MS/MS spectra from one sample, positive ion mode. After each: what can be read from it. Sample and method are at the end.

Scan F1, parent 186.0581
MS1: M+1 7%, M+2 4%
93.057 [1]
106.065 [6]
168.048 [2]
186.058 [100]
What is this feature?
Ion formula probably C8H12NO2S+. This spectrum alone may not be enough to confirm it. (p = 0.82). tR 416 s. Energy setting: 30.
Annotated peaks: 93.057 C6H7N+•; 106.065 C7H8N+ loss of CH4O2S; 168.048 C8H10NOS+ loss of H2O; 186.058 C8H12NO2S+ precursor

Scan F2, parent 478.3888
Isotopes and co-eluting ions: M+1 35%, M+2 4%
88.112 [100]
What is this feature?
Ion formula probably C29H52NO4+. Likely class: Steroids and steroid derivatives. (p = 0.82). tR 417 s. Energy setting: 30.
Annotated peaks: 88.112 C5H14N+

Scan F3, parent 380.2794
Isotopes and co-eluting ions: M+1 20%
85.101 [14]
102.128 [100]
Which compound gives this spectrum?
Ion formula probably C22H38NO4+. (p = 0.69). tR 417 s. Energy setting: 30.
Annotated peaks: 85.101 C6H13+; 102.128 C6H16N+

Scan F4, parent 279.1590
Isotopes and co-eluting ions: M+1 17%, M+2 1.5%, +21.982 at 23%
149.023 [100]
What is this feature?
[M+H]+ of C16H22O4; a weak lead is Dibutyl phthalate, CCCCOC(=O)c1ccccc1C(=O)OCCCC or something close to it. Likely class: Benzene and substituted derivatives. (p = 0.58). tR 418 s. Energy setting: 30.
Ranked candidates for C16H22O4 [M+H]+: Dibutyl phthalate, CCCCOC(=O)c1ccccc1C(=O)OCCCC, p=0.44; Octyl hydrogen phthalate, CCCCCCCCOC(=O)c1ccccc1C(=O)O, p=0.05; Diisobutyl phthalate, CC(C)COC(=O)c1ccccc1C(=O)OCC(C)C, p=0.05; other, p=0.46
Annotated peaks: 149.023 C8H5O3+

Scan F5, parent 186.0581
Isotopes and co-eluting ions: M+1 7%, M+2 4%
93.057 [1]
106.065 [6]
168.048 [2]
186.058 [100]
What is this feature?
Ion formula probably C8H12NO2S+. This spectrum alone may not be enough to confirm it. (p = 0.74). tR 418 s. Energy setting: 30.
Annotated peaks: 93.057 C6H7N+•; 106.065 C7H8N+ loss of CH4O2S; 168.048 C8H10NOS+ loss of H2O; 186.058 C8H12NO2S+ precursor

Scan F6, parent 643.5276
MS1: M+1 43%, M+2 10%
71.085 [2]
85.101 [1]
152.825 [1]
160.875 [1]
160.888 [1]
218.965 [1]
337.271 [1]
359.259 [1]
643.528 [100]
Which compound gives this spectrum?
Ion formula C39H72NaO5+; adduct and structure open. This scan alone may not settle the call. tR 418 s. Energy setting: 30.

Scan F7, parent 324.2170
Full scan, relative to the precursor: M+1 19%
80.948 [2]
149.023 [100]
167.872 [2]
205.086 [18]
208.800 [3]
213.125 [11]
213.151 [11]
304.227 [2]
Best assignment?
Ion C18H30NO4+, likely [M+NH4]+ of C18H26O4; structure open. Likely class: Benzene and substituted derivatives. (p = 0.96). tR 419 s. Energy setting: 30.
Ranked candidates for C18H26O4 [M+NH4]+: 1-O-butyl 2-O-hexyl benzene-1,2-dicarboxylate, CCCCCCOC(=O)c1ccccc1C(=O)OCCCC, p=0.12; other, p=0.88
Annotated peaks: 149.023 C8H5O3+; 213.151 C15H19N+•

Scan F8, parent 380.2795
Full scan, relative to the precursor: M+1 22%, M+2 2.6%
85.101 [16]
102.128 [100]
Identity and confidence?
Ion formula probably C22H38NO4+. (p = 0.82). tR 420 s. Energy setting: 30.
Annotated peaks: 85.101 C6H13+; 102.128 C6H16N+

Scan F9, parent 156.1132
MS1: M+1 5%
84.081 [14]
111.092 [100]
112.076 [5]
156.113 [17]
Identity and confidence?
Ion C7H14N3O+, likely [M+H]+ of C7H13N3O; structure open. (p = 0.71). tR 420 s. Energy setting: 30.
Annotated peaks: 84.081 C5H10N+ loss of C2H4N2O; 111.092 C6H11N2+ loss of CH3NO; 112.076 C6H10NO+ loss of CH4N2; 156.113 C7H14N3O+ precursor

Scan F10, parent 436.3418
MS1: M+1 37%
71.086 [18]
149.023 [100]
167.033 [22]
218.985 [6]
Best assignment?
Ion C26H46NO4+, likely [M+NH4]+ of C26H42O4; structure open. Likely class: Benzene and substituted derivatives. (p = 0.93). tR 420 s. Energy setting: 30.
Ranked candidates for C26H42O4 [M+NH4]+: Dinonyl phthalate, CCCCCCCCCOC(=O)c1ccccc1C(=O)OCCCCCCCCC, p=0.11; Octyl decyl phthalate, CCCCCCCCCCOC(=O)c1ccccc1C(=O)OCCCCCCCC, p=0.05; 1-O-heptyl 2-O-undecyl benzene-1,2-dicarboxylate, CCCCCCCCCCCOC(=O)c1ccccc1C(=O)OCCCCCCC, p=0.04; bis(2-ethylheptyl) benzene-1,2-dicarboxylate, CCCCCC(CC)COC(=O)c1ccccc1C(=O)OCC(CC)CCCCC, p=0.03; other, p=0.77
Annotated peaks: 71.086 C5H11+; 149.023 C8H5O3+; 167.033 C8H7O4+

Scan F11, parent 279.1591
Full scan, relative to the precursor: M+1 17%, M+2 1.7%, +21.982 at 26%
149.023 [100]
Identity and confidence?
[M+H]+ of C16H22O4; a weak lead is Dibutyl phthalate, CCCCOC(=O)c1ccccc1C(=O)OCCCC or something close to it. Likely class: Benzene and substituted derivatives. (p = 0.57). tR 420 s. Energy setting: 30.
Ranked candidates for C16H22O4 [M+H]+: Dibutyl phthalate, CCCCOC(=O)c1ccccc1C(=O)OCCCC, p=0.44; Diisobutyl phthalate, CC(C)COC(=O)c1ccccc1C(=O)OCC(C)C, p=0.05; Octyl hydrogen phthalate, CCCCCCCCOC(=O)c1ccccc1C(=O)O, p=0.05; other, p=0.46
Annotated peaks: 149.023 C8H5O3+

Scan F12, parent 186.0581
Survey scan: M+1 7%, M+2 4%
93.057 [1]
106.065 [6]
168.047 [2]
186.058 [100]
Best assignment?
Ion formula probably C8H12NO2S+. This spectrum alone may not be enough to confirm it. (p = 0.82). tR 421 s. Energy setting: 30.
Annotated peaks: 93.057 C6H7N+•; 106.065 C7H8N+ loss of CH4O2S; 168.047 C8H10NOS+ loss of H2O; 186.058 C8H12NO2S+ precursor

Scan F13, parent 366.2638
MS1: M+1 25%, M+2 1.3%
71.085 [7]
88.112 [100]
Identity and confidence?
Ion formula probably C21H36NO4+. (p = 0.74). tR 421 s. Energy setting: 30.
Annotated peaks: 71.085 C5H11+; 88.112 C5H14N+

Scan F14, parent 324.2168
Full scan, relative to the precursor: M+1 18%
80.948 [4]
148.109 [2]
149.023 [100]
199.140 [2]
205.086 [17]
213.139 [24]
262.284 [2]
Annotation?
Ion C18H30NO4+, likely [M+NH4]+ of C18H26O4; structure open. Likely class: Benzene and substituted derivatives. (p = 0.96). tR 422 s. Energy setting: 30.
Ranked candidates for C18H26O4 [M+NH4]+: 1-O-butyl 2-O-hexyl benzene-1,2-dicarboxylate, CCCCCCOC(=O)c1ccccc1C(=O)OCCCC, p=0.12; other, p=0.88
Annotated peaks: 149.023 C8H5O3+

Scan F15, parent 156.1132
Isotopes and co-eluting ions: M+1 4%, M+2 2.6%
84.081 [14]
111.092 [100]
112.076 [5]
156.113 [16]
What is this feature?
Ion C7H14N3O+, likely [M+H]+ of C7H13N3O; structure open. Likely class: Carboxylic acids and derivatives. (p = 0.71). tR 423 s. Energy setting: 30.
Annotated peaks: 84.081 C5H10N+ loss of C2H4N2O; 111.092 C6H11N2+ loss of CH3NO; 112.076 C6H10NO+ loss of CH4N2; 156.113 C7H14N3O+ precursor

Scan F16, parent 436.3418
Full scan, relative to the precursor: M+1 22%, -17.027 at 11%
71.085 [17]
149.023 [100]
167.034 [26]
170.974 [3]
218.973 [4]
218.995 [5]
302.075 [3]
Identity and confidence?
Ion C26H46NO4+, likely [M+NH4]+ of C26H42O4; structure open. (p = 0.93). tR 423 s. Energy setting: 30.
Ranked candidates for C26H42O4 [M+NH4]+: Dinonyl phthalate, CCCCCCCCCOC(=O)c1ccccc1C(=O)OCCCCCCCCC, p=0.11; Octyl decyl phthalate, CCCCCCCCCCOC(=O)c1ccccc1C(=O)OCCCCCCCC, p=0.05; 1-O-heptyl 2-O-undecyl benzene-1,2-dicarboxylate, CCCCCCCCCCCOC(=O)c1ccccc1C(=O)OCCCCCCC, p=0.04; bis(2-ethylheptyl) benzene-1,2-dicarboxylate, CCCCCC(CC)COC(=O)c1ccccc1C(=O)OCC(CC)CCCCC, p=0.03; other, p=0.77
Annotated peaks: 71.085 C5H11+; 149.023 C8H5O3+; 167.034 C8H7O4+

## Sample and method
Source: Homo sapiens
Acquired on: Thermo Q Exactive HF hybrid Orbitrap
This injection: time: 12 days; genotype: HADHA mutant; material: iPSC-derived cardiomyocytes; method: reversed phase C18, positive mode; treatment: fatty acid supplementation; mass range: lowmz
Title: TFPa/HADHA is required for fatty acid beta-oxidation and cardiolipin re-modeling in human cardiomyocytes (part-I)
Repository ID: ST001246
